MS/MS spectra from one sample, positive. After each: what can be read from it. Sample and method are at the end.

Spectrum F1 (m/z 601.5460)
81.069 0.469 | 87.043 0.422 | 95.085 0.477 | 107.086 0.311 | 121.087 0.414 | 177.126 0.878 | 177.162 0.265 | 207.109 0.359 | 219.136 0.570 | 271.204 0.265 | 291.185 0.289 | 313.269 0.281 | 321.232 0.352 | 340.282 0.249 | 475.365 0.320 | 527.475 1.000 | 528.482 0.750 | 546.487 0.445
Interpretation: Not annotated. Observed at 412 s.

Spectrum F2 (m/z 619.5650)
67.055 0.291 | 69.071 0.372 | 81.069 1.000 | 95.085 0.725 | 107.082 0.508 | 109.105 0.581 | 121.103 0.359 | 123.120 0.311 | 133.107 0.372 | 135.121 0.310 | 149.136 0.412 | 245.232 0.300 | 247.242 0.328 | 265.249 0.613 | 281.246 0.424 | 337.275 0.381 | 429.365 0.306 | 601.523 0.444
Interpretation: Unassigned. Observed at 412 s.

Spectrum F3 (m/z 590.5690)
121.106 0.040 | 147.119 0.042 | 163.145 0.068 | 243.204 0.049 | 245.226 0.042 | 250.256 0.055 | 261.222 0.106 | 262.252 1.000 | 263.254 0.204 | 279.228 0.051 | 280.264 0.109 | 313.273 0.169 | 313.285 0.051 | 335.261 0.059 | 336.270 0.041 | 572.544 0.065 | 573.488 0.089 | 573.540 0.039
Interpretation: Formula candidates: C42H72N+ 0.29. Observed at 412 s.

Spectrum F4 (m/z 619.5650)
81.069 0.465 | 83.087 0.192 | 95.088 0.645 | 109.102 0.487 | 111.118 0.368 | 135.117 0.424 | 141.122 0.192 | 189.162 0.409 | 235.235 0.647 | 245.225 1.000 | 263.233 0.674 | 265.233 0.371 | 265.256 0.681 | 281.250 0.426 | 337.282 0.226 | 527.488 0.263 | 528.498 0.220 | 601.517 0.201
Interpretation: Not annotated. Observed at 413 s.

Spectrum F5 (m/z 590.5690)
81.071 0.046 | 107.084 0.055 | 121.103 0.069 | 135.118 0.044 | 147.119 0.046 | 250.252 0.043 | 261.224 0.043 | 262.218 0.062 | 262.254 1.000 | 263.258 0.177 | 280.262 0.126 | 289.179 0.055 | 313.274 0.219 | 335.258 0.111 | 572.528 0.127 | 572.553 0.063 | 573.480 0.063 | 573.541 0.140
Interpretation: Precursor loses NH3 to 573.541. Formula candidates: C42H72N+ 0.11. Observed at 413 s.

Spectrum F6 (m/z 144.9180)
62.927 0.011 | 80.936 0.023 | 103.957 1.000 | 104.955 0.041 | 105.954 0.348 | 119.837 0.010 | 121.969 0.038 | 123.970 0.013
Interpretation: Reads as inorganic or metal-containing ion. Observed at 414 s.

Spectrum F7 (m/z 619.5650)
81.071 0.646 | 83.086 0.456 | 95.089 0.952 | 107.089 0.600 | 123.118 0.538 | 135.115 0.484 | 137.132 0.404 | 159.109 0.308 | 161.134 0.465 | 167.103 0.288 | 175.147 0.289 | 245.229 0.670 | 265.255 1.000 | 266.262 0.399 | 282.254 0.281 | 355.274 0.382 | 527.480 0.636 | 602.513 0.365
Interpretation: Unknown. Observed at 414 s.

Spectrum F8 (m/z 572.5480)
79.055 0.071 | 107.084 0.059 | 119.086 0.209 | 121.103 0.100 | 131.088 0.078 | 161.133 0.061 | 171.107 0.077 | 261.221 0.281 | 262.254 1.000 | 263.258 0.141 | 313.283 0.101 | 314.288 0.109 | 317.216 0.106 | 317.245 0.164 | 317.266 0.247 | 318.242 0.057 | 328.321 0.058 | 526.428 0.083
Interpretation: Unknown. Observed at 414 s.

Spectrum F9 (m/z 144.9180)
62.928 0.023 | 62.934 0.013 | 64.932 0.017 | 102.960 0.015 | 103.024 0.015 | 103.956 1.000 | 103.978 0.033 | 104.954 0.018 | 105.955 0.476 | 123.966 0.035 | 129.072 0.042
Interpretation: Reads as inorganic or metal-containing ion. Observed at 414 s.

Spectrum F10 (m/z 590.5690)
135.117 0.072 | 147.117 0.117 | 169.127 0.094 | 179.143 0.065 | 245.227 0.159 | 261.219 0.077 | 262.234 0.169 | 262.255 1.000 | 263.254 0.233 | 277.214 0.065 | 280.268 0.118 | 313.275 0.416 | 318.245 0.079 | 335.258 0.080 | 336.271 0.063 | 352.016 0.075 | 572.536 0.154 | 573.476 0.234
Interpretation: No confident match or formula. Observed at 415 s.

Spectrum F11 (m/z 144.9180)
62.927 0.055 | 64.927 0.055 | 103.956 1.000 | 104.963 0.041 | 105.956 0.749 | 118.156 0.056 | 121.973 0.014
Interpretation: Reads as inorganic or metal-containing ion. Observed at 415 s.

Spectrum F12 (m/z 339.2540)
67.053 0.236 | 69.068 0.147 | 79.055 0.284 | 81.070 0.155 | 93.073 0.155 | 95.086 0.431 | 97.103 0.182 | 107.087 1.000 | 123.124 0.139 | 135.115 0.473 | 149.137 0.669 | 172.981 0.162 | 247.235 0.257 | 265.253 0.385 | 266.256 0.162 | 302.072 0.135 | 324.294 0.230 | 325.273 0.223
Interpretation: Composition C20H35O4+; not identified further. Observed at 416 s.

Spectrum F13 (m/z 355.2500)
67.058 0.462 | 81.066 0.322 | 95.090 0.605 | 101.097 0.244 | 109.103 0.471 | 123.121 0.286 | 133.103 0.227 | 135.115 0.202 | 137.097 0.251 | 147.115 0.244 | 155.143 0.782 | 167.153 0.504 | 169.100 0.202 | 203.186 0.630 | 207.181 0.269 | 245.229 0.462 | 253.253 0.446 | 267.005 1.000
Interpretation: Tentative composition C20H35O5+. This scan alone may not settle the call. Observed at 417 s.

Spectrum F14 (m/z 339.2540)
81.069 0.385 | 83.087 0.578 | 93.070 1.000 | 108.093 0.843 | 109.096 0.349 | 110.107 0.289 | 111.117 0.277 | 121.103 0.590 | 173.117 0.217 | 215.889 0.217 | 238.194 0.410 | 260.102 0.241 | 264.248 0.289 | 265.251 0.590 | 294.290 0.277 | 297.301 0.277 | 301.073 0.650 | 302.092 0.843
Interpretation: Likely formula C20H34O4 ([M+H]+, ion C20H35O4+). Observed at 417 s.

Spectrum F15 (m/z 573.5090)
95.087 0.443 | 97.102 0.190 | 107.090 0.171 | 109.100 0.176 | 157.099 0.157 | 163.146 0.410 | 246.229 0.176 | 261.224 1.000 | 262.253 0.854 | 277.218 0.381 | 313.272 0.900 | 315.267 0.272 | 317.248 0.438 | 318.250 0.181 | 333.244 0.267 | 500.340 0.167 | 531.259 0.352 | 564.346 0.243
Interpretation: Not annotated. Observed at 417 s.

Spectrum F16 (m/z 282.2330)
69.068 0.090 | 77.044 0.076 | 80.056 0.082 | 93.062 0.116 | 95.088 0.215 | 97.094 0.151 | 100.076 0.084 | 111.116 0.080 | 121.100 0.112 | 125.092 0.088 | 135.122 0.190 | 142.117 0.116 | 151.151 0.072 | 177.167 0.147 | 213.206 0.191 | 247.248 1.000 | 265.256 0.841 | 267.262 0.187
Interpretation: No confident match or formula. Observed at 417 s.

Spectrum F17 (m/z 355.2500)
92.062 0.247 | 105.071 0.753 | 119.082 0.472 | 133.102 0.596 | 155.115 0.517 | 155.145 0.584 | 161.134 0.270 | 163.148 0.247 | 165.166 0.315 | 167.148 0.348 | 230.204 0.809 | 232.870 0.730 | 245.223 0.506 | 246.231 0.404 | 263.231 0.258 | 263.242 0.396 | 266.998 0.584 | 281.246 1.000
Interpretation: Tentative composition C20H35O5+. This scan alone may not settle the call. Observed at 417 s.

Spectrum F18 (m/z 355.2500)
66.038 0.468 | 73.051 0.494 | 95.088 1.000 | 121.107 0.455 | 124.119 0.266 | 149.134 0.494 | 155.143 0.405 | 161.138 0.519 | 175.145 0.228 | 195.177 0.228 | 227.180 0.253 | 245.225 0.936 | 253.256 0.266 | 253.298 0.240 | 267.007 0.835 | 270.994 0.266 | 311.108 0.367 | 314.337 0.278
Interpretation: Tentative composition C20H35O5+. This scan alone may not settle the call. Observed at 418 s.

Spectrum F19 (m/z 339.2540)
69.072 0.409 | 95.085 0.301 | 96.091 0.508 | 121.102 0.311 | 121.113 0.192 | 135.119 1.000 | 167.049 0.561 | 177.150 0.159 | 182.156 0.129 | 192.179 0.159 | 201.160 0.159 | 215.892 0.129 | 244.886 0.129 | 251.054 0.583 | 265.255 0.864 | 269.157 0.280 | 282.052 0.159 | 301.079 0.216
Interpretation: Tentative composition C20H35O4+. Observed at 418 s.

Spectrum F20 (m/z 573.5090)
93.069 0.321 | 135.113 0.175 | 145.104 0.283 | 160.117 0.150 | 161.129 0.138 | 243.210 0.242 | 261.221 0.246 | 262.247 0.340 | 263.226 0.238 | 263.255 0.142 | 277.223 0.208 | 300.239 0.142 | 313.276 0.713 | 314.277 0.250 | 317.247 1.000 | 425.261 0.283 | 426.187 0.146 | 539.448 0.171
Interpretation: No confident match or formula. Observed at 418 s.

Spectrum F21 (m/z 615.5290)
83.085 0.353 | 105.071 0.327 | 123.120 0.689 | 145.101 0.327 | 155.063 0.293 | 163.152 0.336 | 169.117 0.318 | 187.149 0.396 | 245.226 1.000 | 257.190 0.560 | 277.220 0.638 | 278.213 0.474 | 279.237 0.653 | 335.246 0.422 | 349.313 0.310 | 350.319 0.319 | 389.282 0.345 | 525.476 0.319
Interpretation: Not annotated. Observed at 418 s.

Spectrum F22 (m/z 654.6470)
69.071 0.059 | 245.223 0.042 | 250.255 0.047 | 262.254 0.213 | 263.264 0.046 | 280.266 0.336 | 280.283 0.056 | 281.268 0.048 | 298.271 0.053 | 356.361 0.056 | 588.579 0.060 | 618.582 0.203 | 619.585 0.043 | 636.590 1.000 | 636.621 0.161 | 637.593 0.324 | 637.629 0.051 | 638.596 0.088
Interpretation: Reads as inorganic or metal-containing ion. Observed at 419 s.

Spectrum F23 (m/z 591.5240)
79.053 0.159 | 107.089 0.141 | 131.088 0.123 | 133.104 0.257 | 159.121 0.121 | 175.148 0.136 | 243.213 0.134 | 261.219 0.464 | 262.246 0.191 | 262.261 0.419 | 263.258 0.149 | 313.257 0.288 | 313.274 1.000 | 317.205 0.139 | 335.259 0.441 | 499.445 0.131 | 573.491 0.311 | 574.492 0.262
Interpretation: Unassigned. Observed at 419 s.

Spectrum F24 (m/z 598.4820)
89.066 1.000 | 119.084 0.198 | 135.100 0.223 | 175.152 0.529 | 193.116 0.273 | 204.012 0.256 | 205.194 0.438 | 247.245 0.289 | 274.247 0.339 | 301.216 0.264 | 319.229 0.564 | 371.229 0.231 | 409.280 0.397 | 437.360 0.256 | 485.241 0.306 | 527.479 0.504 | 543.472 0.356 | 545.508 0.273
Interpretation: No annotation. Observed at 420 s.

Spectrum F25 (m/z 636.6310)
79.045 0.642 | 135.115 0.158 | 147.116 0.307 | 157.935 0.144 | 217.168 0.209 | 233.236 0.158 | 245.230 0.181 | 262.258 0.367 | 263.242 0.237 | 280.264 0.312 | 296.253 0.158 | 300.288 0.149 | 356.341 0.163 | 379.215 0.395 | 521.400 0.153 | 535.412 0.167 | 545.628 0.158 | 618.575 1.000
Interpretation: Tentative composition C41H82NO3+. This scan alone may not settle the call. Observed at 420 s.

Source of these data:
Acquired on: Xevo TQ MS
Sample: run type: blank
Title: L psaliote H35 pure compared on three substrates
Keywords: Hyperparasite fungi
